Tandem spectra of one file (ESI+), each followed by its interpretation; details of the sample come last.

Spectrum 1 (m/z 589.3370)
91.917 6
101.072 6 C4H9N2O+
116.071 15 C5H10NO2+
164.052 7
183.077 7 C8H11N2O3+
183.145 6
184.075 16 C12H10NO+
211.142 7
217.140 7 C7H17N6O2+
219.066 6
219.115 9
224.137 6
229.157 40
230.150 6 C10H20N3O3+
231.159 12
236.106 6 C16H14NO+
236.136 24 C7H18N5O4+
237.116 10
244.134 7 C15H18NO2+
245.111 20
247.121 7
249.101 9
264.135 27
265.142 7
287.123 6
297.143 6
319.144 8 C20H19N2O2+
326.164 11
326.210 100
327.209 25
342.180 10
347.138 22 C16H19N4O5+
362.198 6 C20H28NO5+
411.216 6
587.294 6
589.340 7 C29H45N6O7+ precursor
Call: Likely formula C29H44N6O7 ([M+H]+, ion C29H45N6O7+). A better scan would help confirm this. Eluted at 3.9 min.

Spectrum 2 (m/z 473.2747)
118.060 2 C3H8N3O2+
156.080 2 C11H10N+
164.073 3
166.083 2
173.105 2
174.125 28
175.124 2 C11H15N2+
197.125 3 C5H17N4O4+
215.137 38 C10H19N2O3+
216.141 7
229.114 2
229.148 6
231.147 44
232.150 3
243.108 7 C9H15N4O4+
245.180 2
259.141 32
260.144 2
360.187 18
361.194 3 C23H25N2O2+
425.279 3
427.262 2
427.285 2
455.258 3
473.274 100 C25H37N4O5+ precursor
Call: Ion formula probably C25H37N4O5+. Eluted at 3.7 min.

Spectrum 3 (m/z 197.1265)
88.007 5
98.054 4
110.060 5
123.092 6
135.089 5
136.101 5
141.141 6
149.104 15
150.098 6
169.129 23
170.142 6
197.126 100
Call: Ion formula probably C10H17N2O2+. A better scan would help confirm this. Eluted at 3.8 min.

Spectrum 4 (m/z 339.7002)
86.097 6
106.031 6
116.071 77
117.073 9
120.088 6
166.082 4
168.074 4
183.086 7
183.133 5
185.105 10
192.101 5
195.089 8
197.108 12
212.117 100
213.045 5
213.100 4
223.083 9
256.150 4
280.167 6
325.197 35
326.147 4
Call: By mass alone: 116.071 C5H10NO2+, 86.097 C5H12N+. Eluted at 3.7 min.

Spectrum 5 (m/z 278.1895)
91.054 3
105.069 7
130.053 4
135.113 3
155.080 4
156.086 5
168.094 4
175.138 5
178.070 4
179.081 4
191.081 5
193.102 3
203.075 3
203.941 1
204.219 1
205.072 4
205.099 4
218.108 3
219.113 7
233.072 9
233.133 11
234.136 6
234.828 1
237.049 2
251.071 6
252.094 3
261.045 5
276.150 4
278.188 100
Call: Ion formula probably C20H24N+. Eluted at 4.1 min.

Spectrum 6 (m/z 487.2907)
116.038 3
116.071 6 C5H10NO2+
118.087 4 C5H12NO2+
132.080 3 C9H10N+
169.133 3 C9H17N2O+
171.111 3 C8H15N2O2+
188.139 15 C8H18N3O2+
189.101 3 C11H13N2O+
190.106 4
201.123 2 C9H17N2O3+
215.136 52
216.138 3
217.166 4 C9H21N4O2+
229.132 12 C14H17N2O+
230.116 2
245.160 21 C10H21N4O3+
246.169 5 C12H24NO4+
247.154 3
252.089 2
257.124 7 C10H17N4O4+
273.157 23
274.169 6
326.201 2
328.217 2
340.231 2
374.207 14
375.208 4
469.291 3
487.288 100 C26H39N4O5+ precursor
Call: Likely formula C26H38N4O5 ([M+H]+, ion C26H39N4O5+). Eluted at 3.8 min.

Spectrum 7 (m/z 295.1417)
120.056 5
120.081 47 C8H10N+
123.090 5 C7H11N2+
130.066 4 C9H8N+
135.077 16
136.097 9
163.088 5 C9H11N2O+
164.084 7
178.085 8 C10H12NO2+
182.111 5
183.156 7
202.078 3
205.091 5
206.083 5
211.136 4
217.115 4
222.127 16 C16H16N+
223.128 6
226.103 2
232.107 4
250.154 3
252.100 2 C16H14NO2+
252.120 7
267.148 12 C17H19N2O+
268.154 3
269.154 2
276.089 6
276.160 8
293.062 7
295.143 100 C18H19N2O2+ precursor
Call: Likely formula C18H18N2O2 ([M+H]+, ion C18H19N2O2+). A better scan would help confirm this. Eluted at 3.6 min.

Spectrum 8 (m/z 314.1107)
167.058 51
168.011 4
168.079 13 C12H10N+
184.131 10
185.070 29 C11H9N2O+
186.072 11
195.053 6 C12H7N2O+
201.126 5
213.067 27 C12H9N2O2+
221.074 10
234.099 4
250.100 20 C15H12N3O+
268.061 7 C15H10NO4+
268.105 33 C15H14N3O2+
269.116 8
270.091 10
271.269 8
274.117 11
276.110 6
294.233 9
296.101 27 C16H14N3O3+
297.114 5
310.265 9
314.114 100 C16H16N3O4+ precursor
Call: Likely formula C16H15N3O4 ([M+H]+, ion C16H16N3O4+). A better scan would help confirm this. Eluted at 4.0 min.

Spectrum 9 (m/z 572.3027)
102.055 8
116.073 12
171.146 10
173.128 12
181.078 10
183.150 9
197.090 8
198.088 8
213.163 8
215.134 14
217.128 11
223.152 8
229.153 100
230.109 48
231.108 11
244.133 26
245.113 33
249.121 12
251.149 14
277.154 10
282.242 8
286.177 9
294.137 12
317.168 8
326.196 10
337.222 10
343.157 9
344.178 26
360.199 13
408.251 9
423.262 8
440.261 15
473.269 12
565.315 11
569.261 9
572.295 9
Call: Mass differences fit C5H8O4 to 440.261. By mass alone: 102.055 C4H8NO2+. Eluted at 3.6 min.

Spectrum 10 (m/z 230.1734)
86.097 13 C5H12N+
96.900 4
99.074 9
102.926 5
105.893 4
132.056 5
132.102 100 C6H14NO2+
133.107 9
181.092 10
184.164 9
212.136 8
212.163 6 C12H22NO2+
230.173 59 C12H24NO3+ precursor
Call: Likely formula C12H23NO3 ([M+H]+, ion C12H24NO3+). Likely class: Carboxylic acids and derivatives. A better scan would help confirm this. Eluted at 4.2 min.

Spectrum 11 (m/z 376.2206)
106.065 6 C7H8N+
116.074 8
126.087 2
132.102 4 C6H14NO2+
164.068 3 C4H10N3O4+
173.127 7 C8H17N2O2+
174.127 30 C12H16N+
175.136 9
186.093 3 C12H12NO+
196.120 3
201.071 3 C16H9+
217.133 11 C13H17N2O+
220.088 3
229.061 4
229.159 4 C16H21O+
231.142 12
232.161 3
259.143 19 C15H19N2O2+
260.144 3
263.139 59 C14H19N2O3+
264.147 10
277.148 3
376.221 100 C20H30N3O4+ precursor
Call: Ion formula probably C20H30N3O4+. Likely class: Carboxylic acids and derivatives. A better scan would help confirm this. Eluted at 3.8 min.

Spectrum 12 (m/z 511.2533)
227.116 41
229.154 31 C11H21N2O3+
230.155 7
245.113 16 C10H17N2O5+
255.112 100 C15H15N2O2+
256.114 18
283.107 86 C16H15N2O3+
284.107 19
380.156 27 C21H22N3O4+
381.165 6 C23H25O5+
511.250 5 C27H35N4O6+ precursor
Call: Ion formula probably C27H35N4O6+. Eluted at 3.9 min.

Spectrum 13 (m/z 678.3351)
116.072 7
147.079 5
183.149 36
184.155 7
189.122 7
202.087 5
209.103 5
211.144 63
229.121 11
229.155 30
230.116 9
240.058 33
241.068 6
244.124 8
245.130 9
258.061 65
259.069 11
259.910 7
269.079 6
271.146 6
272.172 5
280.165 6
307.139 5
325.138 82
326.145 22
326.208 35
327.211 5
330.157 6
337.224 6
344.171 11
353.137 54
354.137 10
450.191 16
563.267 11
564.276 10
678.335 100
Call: By mass alone: 116.072 C5H10NO2+. Eluted at 4.0 min.

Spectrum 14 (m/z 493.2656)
116.071 9 C5H10NO2+
133.107 7 C4H13N4O+
154.121 5 C9H16NO+
187.105 5 C8H15N2O3+
194.032 5
194.116 72
195.116 9 C15H15+
196.110 6
213.136 8 C9H17N4O2+
215.141 10
217.127 5 C8H17N4O3+
223.112 5 C16H15O+
223.143 100 C12H19N2O2+
224.150 11 C9H22NO5+
226.102 5 C6H16N3O6+
229.151 22
230.157 14
251.111 5
251.143 18 C18H19O+
252.138 8 C17H18NO+
263.135 7 C9H19N4O5+
269.150 35
279.134 79 C14H19N2O4+
280.133 15
303.099 5 C15H15N2O5+
326.206 6 C16H28N3O4+
348.184 19
349.191 10 C22H25N2O2+
376.186 35 C19H26N3O5+
377.202 6 C15H29N4O7+
380.171 5 C19H26NO7+
435.194 6
447.273 17
448.282 13
475.255 9 C24H35N4O6+
493.266 97 C24H37N4O7+ precursor
Call: Likely formula C24H36N4O7 ([M+H]+, ion C24H37N4O7+). Eluted at 4.0 min.

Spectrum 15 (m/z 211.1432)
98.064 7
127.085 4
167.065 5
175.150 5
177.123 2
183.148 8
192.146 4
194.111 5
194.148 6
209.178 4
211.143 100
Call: Likely formula C11H18N2O2 ([M+H]+, ion C11H19N2O2+). Eluted at 3.9 min.

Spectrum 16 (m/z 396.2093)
115.064 5
116.072 9 C5H10NO2+
118.089 4
147.046 6
187.100 4
194.114 13 C6H16N3O4+
195.154 10
222.121 5
223.142 100 C12H19N2O2+
224.150 14 C9H22NO5+
229.118 4 C10H17N2O4+
229.148 7
230.160 7
238.121 4 C16H16NO+
251.142 11 C18H19O+
262.160 4
264.123 5 C14H18NO4+
269.104 7
269.144 26
279.095 6 C13H15N2O5+
279.130 34
280.154 6 C15H22NO4+
283.128 6 C13H19N2O5+
291.087 4
297.126 5 C17H17N2O3+
320.101 4
350.167 8 C17H24N3O5+
350.207 20 C18H28N3O4+
355.159 5
378.207 7
379.214 5
394.227 4
396.209 57 C19H30N3O6+ precursor
Call: Likely formula C19H29N3O6 ([M+H]+, ion C19H30N3O6+). A better scan would help confirm this. Eluted at 3.9 min.

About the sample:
Species: Staphylococcus warneri
Mass spectrometer: maXis
Study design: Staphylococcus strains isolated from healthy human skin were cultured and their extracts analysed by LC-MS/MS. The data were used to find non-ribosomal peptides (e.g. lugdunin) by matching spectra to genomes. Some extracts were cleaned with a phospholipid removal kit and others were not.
Extract: methanol
Setting: healthy human skin isolate
Material: bacterial culture supernatant extract
Medium: Tryptic Soy Broth
Data set: Staphylococcus healthy skin isolates
Repository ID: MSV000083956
